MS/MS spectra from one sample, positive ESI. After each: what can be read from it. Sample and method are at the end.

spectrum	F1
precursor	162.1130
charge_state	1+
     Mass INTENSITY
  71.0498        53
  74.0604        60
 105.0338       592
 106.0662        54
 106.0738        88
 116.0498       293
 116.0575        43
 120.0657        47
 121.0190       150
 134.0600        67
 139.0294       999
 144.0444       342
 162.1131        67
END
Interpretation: Ion formula probably C7H16NO3+. The call may need more than this one scan. It comes off at 274 s.

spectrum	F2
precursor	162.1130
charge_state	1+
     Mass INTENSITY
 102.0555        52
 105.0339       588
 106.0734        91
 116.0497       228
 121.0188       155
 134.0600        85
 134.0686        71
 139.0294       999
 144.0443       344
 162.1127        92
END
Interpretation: Ion formula probably C7H16NO3+. The call may need more than this one scan. It comes off at 277 s.

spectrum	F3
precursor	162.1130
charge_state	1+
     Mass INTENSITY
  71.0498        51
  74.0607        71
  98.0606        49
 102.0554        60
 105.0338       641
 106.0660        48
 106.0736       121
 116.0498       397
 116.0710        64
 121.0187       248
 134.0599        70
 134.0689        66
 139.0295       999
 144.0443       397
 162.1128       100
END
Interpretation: Ion formula probably C7H16NO3+. The call may need more than this one scan. It comes off at 280 s.

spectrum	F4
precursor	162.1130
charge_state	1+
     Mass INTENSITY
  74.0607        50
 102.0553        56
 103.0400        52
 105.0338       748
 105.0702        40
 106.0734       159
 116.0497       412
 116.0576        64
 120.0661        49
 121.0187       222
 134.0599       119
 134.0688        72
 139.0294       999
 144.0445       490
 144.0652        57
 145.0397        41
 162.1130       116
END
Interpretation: Ion formula probably C7H16NO3+. The call may need more than this one scan. It comes off at 281 s.

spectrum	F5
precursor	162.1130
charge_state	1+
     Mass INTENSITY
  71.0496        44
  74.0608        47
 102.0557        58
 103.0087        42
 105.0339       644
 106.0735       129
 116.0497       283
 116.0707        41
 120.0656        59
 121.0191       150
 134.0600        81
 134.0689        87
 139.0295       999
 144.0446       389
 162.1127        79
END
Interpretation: Ion formula probably C7H16NO3+. The call may need more than this one scan. It comes off at 284 s.

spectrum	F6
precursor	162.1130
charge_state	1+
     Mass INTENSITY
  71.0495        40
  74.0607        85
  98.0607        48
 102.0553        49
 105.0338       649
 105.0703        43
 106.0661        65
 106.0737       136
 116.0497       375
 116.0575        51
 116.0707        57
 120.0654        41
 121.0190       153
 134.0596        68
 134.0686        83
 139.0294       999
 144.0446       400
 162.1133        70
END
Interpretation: Ion formula probably C7H16NO3+. The call may need more than this one scan. It comes off at 287 s.

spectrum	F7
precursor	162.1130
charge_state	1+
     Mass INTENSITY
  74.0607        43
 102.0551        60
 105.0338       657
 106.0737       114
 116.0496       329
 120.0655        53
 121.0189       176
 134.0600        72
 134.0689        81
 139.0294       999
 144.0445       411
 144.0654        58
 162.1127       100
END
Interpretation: Ion formula probably C7H16NO3+. The call may need more than this one scan. It comes off at 287 s.

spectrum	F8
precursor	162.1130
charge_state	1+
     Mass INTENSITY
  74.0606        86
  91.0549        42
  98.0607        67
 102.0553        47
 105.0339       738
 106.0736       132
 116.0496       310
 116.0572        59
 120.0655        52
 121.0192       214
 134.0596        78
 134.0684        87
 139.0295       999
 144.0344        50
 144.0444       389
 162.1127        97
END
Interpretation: Ion formula probably C7H16NO3+. The call may need more than this one scan. It comes off at 291 s.

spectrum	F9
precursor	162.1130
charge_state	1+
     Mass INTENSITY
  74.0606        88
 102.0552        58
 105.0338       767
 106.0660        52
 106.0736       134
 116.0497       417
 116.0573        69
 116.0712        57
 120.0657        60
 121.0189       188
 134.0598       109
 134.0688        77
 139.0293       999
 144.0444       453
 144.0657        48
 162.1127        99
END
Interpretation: Ion formula probably C7H16NO3+. The call may need more than this one scan. It comes off at 292 s.

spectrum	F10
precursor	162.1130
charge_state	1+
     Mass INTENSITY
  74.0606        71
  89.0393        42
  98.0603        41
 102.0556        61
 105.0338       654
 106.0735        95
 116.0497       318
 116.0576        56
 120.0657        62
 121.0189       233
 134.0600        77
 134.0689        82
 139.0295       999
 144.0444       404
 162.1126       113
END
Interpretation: Ion formula probably C7H16NO3+. The call may need more than this one scan. It comes off at 296 s.

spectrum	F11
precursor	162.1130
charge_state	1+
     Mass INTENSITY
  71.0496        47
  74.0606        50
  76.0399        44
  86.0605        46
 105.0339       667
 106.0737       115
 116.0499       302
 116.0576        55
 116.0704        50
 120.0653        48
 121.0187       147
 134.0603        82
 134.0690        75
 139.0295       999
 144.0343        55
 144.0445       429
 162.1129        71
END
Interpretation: Ion formula probably C7H16NO3+. The call may need more than this one scan. It comes off at 298 s.

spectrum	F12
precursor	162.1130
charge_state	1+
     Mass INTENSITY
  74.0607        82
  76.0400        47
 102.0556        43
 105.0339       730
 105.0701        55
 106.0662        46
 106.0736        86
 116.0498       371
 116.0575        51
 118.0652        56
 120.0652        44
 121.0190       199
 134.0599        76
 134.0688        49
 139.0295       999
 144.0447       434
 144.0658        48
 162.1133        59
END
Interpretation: Ion formula probably C7H16NO3+. The call may need more than this one scan. It comes off at 303 s.

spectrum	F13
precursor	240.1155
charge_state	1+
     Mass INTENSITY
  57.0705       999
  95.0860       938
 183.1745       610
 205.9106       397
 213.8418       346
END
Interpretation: Ion formula probably C13H19ClNO+. A better scan would help confirm this. Confidence 0.78. It comes off at 318 s.
Peak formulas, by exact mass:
57.0705: C4H9+
95.0860: C7H11+

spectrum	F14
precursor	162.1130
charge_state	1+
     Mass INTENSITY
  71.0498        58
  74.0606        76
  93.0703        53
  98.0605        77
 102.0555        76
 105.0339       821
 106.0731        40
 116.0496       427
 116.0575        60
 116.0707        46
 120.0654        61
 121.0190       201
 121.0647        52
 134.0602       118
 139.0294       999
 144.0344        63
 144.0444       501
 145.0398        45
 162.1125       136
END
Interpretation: Ion formula probably C7H16NO3+. The call may need more than this one scan. It comes off at 321 s.

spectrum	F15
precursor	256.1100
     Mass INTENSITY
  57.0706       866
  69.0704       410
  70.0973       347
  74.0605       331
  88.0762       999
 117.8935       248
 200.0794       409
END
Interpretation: C13H19ClNO2+; most likely C13H18ClNO2 as [M+H]+. No structure assigned. A better scan would help confirm this. Confidence 0.73. It comes off at 469 s.
Peak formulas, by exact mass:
57.0706: C4H9+
69.0704: C5H9+
74.0605: C3H8NO+
88.0762: C4H10NO+

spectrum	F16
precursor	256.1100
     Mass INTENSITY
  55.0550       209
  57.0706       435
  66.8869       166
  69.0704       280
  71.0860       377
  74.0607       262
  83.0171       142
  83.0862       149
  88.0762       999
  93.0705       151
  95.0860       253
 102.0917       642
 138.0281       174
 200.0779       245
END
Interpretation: C13H19ClNO2+; most likely C13H18ClNO2 as [M+H]+. No structure assigned. A better scan would help confirm this. Confidence 0.73. It comes off at 470 s.
Peak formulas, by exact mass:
55.0550: C4H7+
57.0706: C4H9+
69.0704: C5H9+
71.0860: C5H11+
74.0607: C3H8NO+
83.0862: C6H11+
88.0762: C4H10NO+
93.0705: C7H9+
95.0860: C7H11+
102.0917: C5H12NO+

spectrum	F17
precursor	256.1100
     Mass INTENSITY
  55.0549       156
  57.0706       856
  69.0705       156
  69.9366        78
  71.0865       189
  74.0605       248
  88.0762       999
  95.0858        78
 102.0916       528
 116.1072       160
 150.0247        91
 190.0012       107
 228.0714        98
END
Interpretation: C13H19ClNO2+; most likely C13H18ClNO2 as [M+H]+. No structure assigned. A better scan would help confirm this. Confidence 0.74. It comes off at 471 s.
Peak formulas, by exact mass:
55.0549: C4H7+
57.0706: C4H9+
69.0705: C5H9+
71.0865: C5H11+
74.0605: C3H8NO+
88.0762: C4H10NO+
95.0858: C7H11+
102.0916: C5H12NO+
116.1072: C6H14NO+

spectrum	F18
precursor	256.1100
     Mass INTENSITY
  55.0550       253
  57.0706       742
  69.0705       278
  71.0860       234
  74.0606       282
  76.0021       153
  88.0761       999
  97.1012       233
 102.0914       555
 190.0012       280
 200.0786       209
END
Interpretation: C13H19ClNO2+; most likely C13H18ClNO2 as [M+H]+. No structure assigned. A better scan would help confirm this. Confidence 0.74. It comes off at 472 s.
Peak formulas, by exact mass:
55.0550: C4H7+
57.0706: C4H9+
69.0705: C5H9+
71.0860: C5H11+
74.0606: C3H8NO+
88.0761: C4H10NO+
97.1012: C7H13+
102.0914: C5H12NO+

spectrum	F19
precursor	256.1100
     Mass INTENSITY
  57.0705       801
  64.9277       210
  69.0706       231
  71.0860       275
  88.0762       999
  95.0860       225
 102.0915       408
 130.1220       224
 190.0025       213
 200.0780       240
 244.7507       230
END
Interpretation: C13H19ClNO2+; most likely C13H18ClNO2 as [M+H]+. No structure assigned. A better scan would help confirm this. Confidence 0.74. It comes off at 472 s.
Peak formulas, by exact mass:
57.0705: C4H9+
69.0706: C5H9+
71.0860: C5H11+
88.0762: C4H10NO+
95.0860: C7H11+
102.0915: C5H12NO+
130.1220: C7H16NO+

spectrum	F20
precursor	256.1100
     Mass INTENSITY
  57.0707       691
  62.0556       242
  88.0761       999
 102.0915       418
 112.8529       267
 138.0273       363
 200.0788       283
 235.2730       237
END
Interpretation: C13H19ClNO2+; most likely C13H18ClNO2 as [M+H]+. No structure assigned. A better scan would help confirm this. Confidence 0.74. It comes off at 473 s.
Peak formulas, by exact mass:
57.0707: C4H9+
88.0761: C4H10NO+
102.0915: C5H12NO+

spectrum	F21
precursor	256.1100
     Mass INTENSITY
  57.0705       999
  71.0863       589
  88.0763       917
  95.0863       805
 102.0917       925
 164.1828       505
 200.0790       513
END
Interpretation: C13H19ClNO2+; most likely C13H18ClNO2 as [M+H]+. No structure assigned. A better scan would help confirm this. Confidence 0.74. It comes off at 474 s.
Peak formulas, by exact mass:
57.0705: C4H9+
71.0863: C5H11+
88.0763: C4H10NO+
95.0863: C7H11+
102.0917: C5H12NO+

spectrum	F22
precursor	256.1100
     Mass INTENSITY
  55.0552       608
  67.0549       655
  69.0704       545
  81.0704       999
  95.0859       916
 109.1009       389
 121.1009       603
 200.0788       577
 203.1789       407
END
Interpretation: Ion formula probably C13H19ClNO2+. A better scan would help confirm this. Confidence 0.58. It comes off at 500 s.
Peak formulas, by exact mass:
55.0552: C4H7+
67.0549: C5H7+
69.0704: C5H9+
81.0704: C6H9+
95.0859: C7H11+
109.1009: C8H13+
121.1009: C9H13+

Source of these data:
Source given for the study: chemicals
Acquired on: Q Exactive Plus
Sample: extract: 50% ethanol; material: skin swab extract; setting: one swab; treatment: carnitine spot, 10 uM; method: positive mode, Q Exactive Plus
Project: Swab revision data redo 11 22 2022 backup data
